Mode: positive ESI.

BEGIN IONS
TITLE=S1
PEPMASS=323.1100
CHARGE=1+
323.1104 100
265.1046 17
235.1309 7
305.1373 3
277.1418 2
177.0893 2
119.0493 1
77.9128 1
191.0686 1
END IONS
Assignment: Best ion formula, uncertain: C14H20NaO7+. Another ion of the same compound would help confirm this. It comes off at 263 s.
Peaks: 323.1104: C14H20NaO7+ precursor; 265.1046: C12H18NaO5+; 235.1309: C12H20NaO3+; 191.0686: C9H12NaO3+; 177.0893: C9H14NaO2+; 119.0493: C8H7O+

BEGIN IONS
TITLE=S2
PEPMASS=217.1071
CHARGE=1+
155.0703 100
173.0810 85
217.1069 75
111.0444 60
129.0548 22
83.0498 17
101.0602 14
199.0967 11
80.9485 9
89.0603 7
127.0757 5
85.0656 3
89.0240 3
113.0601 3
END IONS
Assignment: [M+H]+ of C10H16O5; best candidate, uncertain: Lactone G (AA-DEG), O=C1CCCCC(=O)OCCOCCO1. It comes off at 262 s.
Peaks: 217.1069: C10H17O5+ precursor; 199.0967: C10H15O4+; 173.0810: C8H13O4+; 155.0703: C8H11O3+; 129.0548: C6H9O3+; 127.0757: C7H11O2+; 111.0444: C6H7O2+; 101.0602: C5H9O2+; 89.0603: C4H9O2+; 83.0498: C5H7O+
Structure candidates for C10H16O5 [M+H]+, most likely first: Lactone G (AA-DEG), O=C1CCCCC(=O)OCCOCCO1, p=62%; none of these, p=38%

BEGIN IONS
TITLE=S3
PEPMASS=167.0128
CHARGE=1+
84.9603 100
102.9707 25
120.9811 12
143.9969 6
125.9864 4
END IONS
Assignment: Reads as inorganic or metal-containing ion. It comes off at 258 s.

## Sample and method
MS platform: Q Exactive
Method: positive mode
Run type: blank
Data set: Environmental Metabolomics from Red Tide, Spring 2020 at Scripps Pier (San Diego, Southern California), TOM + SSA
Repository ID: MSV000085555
